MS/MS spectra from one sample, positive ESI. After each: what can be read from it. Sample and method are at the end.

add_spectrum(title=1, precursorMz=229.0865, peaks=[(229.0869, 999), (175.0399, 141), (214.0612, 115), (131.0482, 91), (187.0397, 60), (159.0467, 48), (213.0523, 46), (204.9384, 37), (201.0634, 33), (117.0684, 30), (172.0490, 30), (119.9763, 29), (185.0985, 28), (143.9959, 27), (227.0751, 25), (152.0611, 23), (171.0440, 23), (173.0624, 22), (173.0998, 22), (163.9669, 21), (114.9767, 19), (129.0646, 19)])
Composition C14H13O3+; not identified further. RT = 11.1 min

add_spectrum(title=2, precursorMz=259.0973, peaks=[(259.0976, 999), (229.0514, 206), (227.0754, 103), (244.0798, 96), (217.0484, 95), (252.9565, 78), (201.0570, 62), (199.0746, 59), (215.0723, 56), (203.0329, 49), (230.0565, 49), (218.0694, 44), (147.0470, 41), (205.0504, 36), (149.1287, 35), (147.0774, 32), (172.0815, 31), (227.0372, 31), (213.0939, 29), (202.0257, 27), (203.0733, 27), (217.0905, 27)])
Likely formula C15H14O4 ([M+H]+, ion C15H15O4+). RT = 10.9 min

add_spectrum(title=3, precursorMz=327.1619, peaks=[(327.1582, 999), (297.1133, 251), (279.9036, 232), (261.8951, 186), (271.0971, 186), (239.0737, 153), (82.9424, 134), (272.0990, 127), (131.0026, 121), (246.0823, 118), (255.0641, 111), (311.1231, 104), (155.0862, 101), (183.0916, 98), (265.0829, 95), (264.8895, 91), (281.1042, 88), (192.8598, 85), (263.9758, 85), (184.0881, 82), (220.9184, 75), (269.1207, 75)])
Ion formula probably C20H23O4+. This scan alone may not settle the call. RT = 10.7 min

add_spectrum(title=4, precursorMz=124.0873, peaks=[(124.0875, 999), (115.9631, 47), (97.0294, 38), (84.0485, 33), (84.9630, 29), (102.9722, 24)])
Ion formula probably C6H10N3+. This scan alone may not settle the call. RT = 10.7 min

add_spectrum(title=5, precursorMz=336.3280, peaks=[(336.3299, 999, "precursor"), (319.3001, 654, "C22H39O+ loss of NH3"), (320.3000, 236), (128.1086, 223, "C7H14NO+"), (95.0851, 167, "C7H11+"), (97.1021, 146, "C7H13+"), (301.2847, 114), (100.0770, 111, "C5H10NO+"), (135.1146, 107), (150.1371, 107), (114.0918, 103, "C6H12NO+"), (198.1885, 96), (140.1104, 88), (165.1320, 75), (237.2205, 73, "C16H29O+ loss of C6H13N"), (125.0988, 71), (142.1110, 71), (252.2367, 71), (268.2661, 71, "C17H34NO+ loss of C5H8"), (123.1201, 66), (149.1309, 66), (235.2441, 64, "C17H31+")])
Tentatively the lipid FA 22:2 amide (C22H41NO, [M+H]+). This scan alone may not settle the call. (p = 0.74). RT = 10.6 min

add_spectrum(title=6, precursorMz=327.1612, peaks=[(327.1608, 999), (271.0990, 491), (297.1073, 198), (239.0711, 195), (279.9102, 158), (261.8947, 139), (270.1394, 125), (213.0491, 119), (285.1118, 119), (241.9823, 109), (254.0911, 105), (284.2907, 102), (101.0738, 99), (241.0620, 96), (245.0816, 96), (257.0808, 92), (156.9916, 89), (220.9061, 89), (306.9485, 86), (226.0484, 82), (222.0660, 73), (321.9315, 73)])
Ion formula probably C20H23O4+. This scan alone may not settle the call. RT = 10.8 min

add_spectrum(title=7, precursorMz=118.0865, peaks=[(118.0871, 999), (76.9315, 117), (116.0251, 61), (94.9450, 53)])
Ion formula probably C5H12NO2+. This scan alone may not settle the call. RT = 11.0 min

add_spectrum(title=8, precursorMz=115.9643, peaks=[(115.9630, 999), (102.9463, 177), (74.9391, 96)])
Likely inorganic or metal-containing ion. This scan alone may not settle the call. (p = 0.78). RT = 10.6 min

add_spectrum(title=9, precursorMz=637.3025, peaks=[(637.3032, 999, "precursor"), (619.2874, 270), (559.2698, 255), (620.3007, 210), (560.2845, 146), (503.2486, 85), (487.2568, 74), (561.2793, 71, "C36H37N2O4+ loss of CH4N2O2"), (587.2652, 70, "C36H35N4O4+ loss of CH6O2"), (473.2333, 63), (531.2378, 50), (445.2280, 43), (549.2871, 43, "C34H37N4O3+ loss of C3H4O3"), (407.2363, 41), (477.2595, 41, "C32H33N2O2+"), (533.2747, 41), (485.2362, 38), (515.2424, 36), (461.1899, 35), (550.2775, 35), (432.2263, 33), (516.2415, 33, "C31H34NO6+")])
Ion formula probably C37H41N4O6+. This scan alone may not settle the call. (p = 0.79). RT = 11.0 min

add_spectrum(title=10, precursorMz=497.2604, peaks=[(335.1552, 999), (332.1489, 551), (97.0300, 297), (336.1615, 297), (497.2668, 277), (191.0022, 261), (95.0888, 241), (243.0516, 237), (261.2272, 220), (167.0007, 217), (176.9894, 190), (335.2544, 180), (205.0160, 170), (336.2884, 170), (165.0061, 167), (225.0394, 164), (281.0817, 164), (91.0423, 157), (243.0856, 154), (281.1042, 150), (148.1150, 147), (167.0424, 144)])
Fragments with one fitting formula: 97.0300 C5H5O2+. RT = 11.2 min

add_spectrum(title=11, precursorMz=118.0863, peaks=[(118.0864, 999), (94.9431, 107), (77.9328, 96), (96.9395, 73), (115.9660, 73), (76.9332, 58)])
Ion formula probably C5H12NO2+. RT = 10.9 min

add_spectrum(title=12, precursorMz=637.3034, peaks=[(637.3014, 999, "precursor"), (619.2952, 330, "C37H39N4O5+ loss of H2O"), (559.2676, 324), (587.2712, 123, "C36H35N4O4+ loss of CH6O2"), (560.2748, 119, "C32H38N3O6+ loss of C5H3N"), (620.2932, 105), (635.2854, 80), (477.2295, 71), (473.2354, 67), (561.2831, 65), (422.2441, 54, "C25H32N3O3+"), (421.2378, 47), (476.2154, 40, "C34H26N3+"), (505.2163, 40, "C32H29N2O4+"), (531.2401, 39, "C33H31N4O3+"), (460.2355, 38), (578.6811, 35), (279.0321, 33), (486.2015, 32, "C28H28N3O5+"), (444.2126, 30), (461.2019, 30), (475.2025, 29)])
Ion formula probably C37H41N4O6+. (p = 0.59). RT = 10.9 min

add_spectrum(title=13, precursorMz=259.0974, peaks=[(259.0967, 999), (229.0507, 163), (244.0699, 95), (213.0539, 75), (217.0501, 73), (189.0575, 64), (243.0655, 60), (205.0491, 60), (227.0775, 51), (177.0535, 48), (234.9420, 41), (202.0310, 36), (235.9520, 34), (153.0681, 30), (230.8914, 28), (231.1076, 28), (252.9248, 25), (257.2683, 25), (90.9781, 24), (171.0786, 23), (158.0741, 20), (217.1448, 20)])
Composition C15H15O4+; not identified further. RT = 10.9 min

add_spectrum(title=14, precursorMz=336.3272, peaks=[(336.3257, 999, "precursor"), (319.2981, 684, "C22H39O+ loss of NH3"), (301.2942, 159), (95.0866, 136, "C7H11+"), (320.3046, 112), (81.0697, 85, "C6H9+"), (184.1726, 80), (240.2319, 76, "C15H30NO+ loss of C7H12"), (224.2007, 74, "C14H26NO+"), (254.2429, 72), (167.1461, 69), (161.1370, 67), (280.2612, 65), (111.0812, 62, "C7H11O+"), (221.2243, 61), (306.8778, 59), (126.0952, 55), (252.2469, 48), (128.1111, 47), (181.1628, 47), (321.3031, 46), (91.0550, 42, "C7H7+")])
Tentatively the lipid FA 22:2 amide (C22H41NO, [M+H]+). This scan alone may not settle the call. (p = 0.74). RT = 10.7 min

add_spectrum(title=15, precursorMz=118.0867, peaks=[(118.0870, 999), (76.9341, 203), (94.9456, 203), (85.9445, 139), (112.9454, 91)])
Ion formula probably C5H12NO2+. This scan alone may not settle the call. RT = 10.9 min

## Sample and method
Sample origin: Citrus sinensis
Acquired on: maXis 4G
Preparation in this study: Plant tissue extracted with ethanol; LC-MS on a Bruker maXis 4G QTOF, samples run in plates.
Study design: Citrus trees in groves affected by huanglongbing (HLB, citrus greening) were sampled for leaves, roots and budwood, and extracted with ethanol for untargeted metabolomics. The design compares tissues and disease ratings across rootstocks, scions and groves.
Sample: genotype: rootstock: Swingle; health: Survivor; strain: Hamlin; material: Leaf; hlb disease rating: 1
Project: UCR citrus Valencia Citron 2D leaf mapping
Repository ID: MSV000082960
